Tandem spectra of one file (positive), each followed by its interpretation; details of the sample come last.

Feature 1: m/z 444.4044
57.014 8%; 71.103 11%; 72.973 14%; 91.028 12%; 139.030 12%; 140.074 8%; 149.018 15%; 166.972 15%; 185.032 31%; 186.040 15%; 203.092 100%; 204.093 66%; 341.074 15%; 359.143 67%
Composition C26H54NO4+; not identified further. This scan alone may not settle the call. Some main peaks are unassigned, so the spectrum may be mixed. It comes off at 40.5 min.

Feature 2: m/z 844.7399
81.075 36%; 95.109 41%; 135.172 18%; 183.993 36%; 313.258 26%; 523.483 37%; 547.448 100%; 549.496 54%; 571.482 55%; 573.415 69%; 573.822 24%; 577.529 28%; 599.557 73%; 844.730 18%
Tentative composition C53H98NO6+. Some main peaks are unassigned, so the spectrum may be mixed. It comes off at 40.5 min.

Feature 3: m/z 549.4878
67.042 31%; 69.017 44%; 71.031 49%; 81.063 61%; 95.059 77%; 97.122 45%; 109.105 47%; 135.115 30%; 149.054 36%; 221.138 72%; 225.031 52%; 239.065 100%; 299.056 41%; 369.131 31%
Composition C35H65O4+; not identified further. This scan alone may not settle the call. Some main peaks are unassigned, so the spectrum may be mixed. It comes off at 40.6 min.

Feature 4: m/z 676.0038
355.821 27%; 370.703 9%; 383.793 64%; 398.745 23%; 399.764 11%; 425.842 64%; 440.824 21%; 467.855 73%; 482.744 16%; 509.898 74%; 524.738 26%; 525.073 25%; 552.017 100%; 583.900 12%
Likely inorganic or metal-containing ion. It comes off at 40.5 min.

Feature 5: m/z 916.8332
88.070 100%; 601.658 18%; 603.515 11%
Tentative composition C58H110NO6+. Some main peaks are unassigned, so the spectrum may be mixed. It comes off at 40.6 min.

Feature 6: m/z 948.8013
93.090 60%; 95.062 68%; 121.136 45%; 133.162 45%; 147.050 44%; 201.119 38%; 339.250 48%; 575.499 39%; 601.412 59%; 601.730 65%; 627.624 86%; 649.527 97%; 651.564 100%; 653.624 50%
Composition C61H106NO6+; not identified further. Some main peaks are unassigned, so the spectrum may be mixed. It comes off at 40.5 min.

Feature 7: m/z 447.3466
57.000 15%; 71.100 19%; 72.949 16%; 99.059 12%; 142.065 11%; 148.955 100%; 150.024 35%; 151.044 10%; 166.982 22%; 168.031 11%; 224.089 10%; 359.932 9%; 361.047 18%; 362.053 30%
Tentative composition C28H47O4+. Some main peaks are unassigned, so the spectrum may be mixed. It comes off at 40.5 min.

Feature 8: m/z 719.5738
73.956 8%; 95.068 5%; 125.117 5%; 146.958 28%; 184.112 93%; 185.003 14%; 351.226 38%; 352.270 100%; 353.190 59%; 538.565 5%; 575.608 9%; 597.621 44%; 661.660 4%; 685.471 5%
Tentative composition C49H76NaO2+. This scan alone may not settle the call. Some main peaks are unassigned, so the spectrum may be mixed. It comes off at 40.5 min.

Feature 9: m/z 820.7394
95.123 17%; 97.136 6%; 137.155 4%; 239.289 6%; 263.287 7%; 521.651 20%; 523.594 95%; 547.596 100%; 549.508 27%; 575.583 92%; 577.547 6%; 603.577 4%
Composition C51H98NO6+; not identified further. This scan alone may not settle the call. It comes off at 40.5 min.

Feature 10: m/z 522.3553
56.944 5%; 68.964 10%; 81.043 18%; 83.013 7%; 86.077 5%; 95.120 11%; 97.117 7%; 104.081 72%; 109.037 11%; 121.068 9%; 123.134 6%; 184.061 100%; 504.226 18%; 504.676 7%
Tentative composition C26H53NO7P+. This scan alone may not settle the call. It comes off at 40.5 min.

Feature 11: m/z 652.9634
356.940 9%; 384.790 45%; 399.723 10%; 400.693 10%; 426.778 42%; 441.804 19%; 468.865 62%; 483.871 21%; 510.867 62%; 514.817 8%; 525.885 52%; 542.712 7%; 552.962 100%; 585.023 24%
Likely inorganic or metal-containing ion. It comes off at 40.5 min.

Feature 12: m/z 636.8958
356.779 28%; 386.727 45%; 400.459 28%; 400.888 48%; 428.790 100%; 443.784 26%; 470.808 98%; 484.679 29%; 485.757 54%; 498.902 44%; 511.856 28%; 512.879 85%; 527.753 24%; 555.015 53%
Likely inorganic or metal-containing ion. It comes off at 40.6 min.

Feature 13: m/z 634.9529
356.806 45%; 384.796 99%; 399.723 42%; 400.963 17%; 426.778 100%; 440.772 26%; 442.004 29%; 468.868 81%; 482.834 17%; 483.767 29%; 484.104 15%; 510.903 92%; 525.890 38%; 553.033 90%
Likely inorganic or metal-containing ion. It comes off at 40.5 min.

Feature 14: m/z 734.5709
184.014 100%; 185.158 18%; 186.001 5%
Tentative composition C40H81NO8P+. It comes off at 40.5 min.

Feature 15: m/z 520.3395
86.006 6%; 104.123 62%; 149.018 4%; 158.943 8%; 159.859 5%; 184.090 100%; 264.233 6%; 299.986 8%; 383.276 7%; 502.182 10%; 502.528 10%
Tentative composition C26H51NO7P+. This scan alone may not settle the call. It comes off at 40.5 min.

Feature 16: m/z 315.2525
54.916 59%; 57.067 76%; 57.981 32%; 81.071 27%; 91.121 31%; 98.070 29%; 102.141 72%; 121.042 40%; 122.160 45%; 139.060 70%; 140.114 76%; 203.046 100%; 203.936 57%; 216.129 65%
Tentative composition C18H35O4+. This scan alone may not settle the call. Some main peaks are unassigned, so the spectrum may be mixed. It comes off at 40.5 min.

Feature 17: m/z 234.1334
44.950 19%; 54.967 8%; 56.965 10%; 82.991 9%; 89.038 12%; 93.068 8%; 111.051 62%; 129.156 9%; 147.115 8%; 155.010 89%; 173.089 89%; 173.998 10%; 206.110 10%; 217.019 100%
Tentative composition C10H20NO5+. This scan alone may not settle the call. Some main peaks are unassigned, so the spectrum may be mixed. It comes off at 40.6 min.

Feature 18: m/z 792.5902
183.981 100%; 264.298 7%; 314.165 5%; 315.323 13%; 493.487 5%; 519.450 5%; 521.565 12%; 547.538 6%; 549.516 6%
Tentative composition C46H83NO7P+. This scan alone may not settle the call. It comes off at 40.5 min.

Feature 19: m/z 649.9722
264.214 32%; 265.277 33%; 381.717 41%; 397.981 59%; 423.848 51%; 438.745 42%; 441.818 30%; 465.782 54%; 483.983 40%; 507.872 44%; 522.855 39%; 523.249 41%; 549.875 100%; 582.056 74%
Likely inorganic or metal-containing ion. It comes off at 40.6 min.

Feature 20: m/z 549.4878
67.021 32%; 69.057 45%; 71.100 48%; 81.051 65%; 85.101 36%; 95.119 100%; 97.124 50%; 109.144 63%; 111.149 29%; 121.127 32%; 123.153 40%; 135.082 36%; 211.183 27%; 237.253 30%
Composition C35H65O4+; not identified further. This scan alone may not settle the call. It comes off at 40.5 min.

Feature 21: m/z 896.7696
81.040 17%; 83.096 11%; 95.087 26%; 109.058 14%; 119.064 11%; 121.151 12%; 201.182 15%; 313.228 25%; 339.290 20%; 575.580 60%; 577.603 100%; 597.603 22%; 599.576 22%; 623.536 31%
Composition C57H102NO6+; not identified further. It comes off at 40.5 min.

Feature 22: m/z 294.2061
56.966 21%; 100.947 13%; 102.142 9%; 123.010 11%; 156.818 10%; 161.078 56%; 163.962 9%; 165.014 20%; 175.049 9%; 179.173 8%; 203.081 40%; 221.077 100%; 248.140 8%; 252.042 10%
Tentative composition C17H28NO3+. Some main peaks are unassigned, so the spectrum may be mixed. It comes off at 40.5 min.

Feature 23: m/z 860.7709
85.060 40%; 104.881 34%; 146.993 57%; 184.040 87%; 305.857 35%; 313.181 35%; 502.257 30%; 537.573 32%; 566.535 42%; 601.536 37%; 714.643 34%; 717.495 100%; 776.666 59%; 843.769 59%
Tentative composition C54H102NO6+. Some main peaks are unassigned, so the spectrum may be mixed. It comes off at 40.5 min.

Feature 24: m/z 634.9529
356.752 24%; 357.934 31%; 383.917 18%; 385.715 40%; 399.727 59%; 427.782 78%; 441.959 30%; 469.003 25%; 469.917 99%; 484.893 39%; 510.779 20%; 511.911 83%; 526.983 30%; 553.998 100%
Likely inorganic or metal-containing ion. It comes off at 40.6 min.

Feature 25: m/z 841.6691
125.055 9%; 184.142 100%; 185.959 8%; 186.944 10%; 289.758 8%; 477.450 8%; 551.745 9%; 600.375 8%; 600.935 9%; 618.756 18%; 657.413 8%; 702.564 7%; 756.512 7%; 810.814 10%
Tentative composition C51H94KO6+. Another ion of the same compound would help confirm this. Some main peaks are unassigned, so the spectrum may be mixed. It comes off at 40.5 min.

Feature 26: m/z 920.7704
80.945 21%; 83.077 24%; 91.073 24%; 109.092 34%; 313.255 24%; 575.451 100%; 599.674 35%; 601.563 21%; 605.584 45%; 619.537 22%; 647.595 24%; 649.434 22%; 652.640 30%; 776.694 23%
Composition C59H102NO6+; not identified further. It comes off at 40.6 min.

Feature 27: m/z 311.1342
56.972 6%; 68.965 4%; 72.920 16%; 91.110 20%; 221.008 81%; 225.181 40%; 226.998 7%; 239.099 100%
Likely siloxane background ion. This scan alone may not settle the call. It comes off at 40.5 min.

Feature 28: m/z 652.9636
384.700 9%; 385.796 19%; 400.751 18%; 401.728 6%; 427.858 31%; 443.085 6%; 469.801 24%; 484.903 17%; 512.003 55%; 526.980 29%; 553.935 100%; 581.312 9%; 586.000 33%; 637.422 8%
Likely inorganic or metal-containing ion. It comes off at 40.5 min.

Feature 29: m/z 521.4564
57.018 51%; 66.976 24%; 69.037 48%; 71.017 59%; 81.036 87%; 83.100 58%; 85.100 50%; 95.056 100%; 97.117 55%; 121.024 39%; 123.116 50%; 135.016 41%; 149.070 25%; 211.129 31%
Composition C33H61O4+; not identified further. This scan alone may not settle the call. It comes off at 40.6 min.

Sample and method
Organism: Homo sapiens
Instrument: Orbitrap Eclipse
Material: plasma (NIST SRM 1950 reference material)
Method: MS/MS in quadrupole linear ion trap
Title: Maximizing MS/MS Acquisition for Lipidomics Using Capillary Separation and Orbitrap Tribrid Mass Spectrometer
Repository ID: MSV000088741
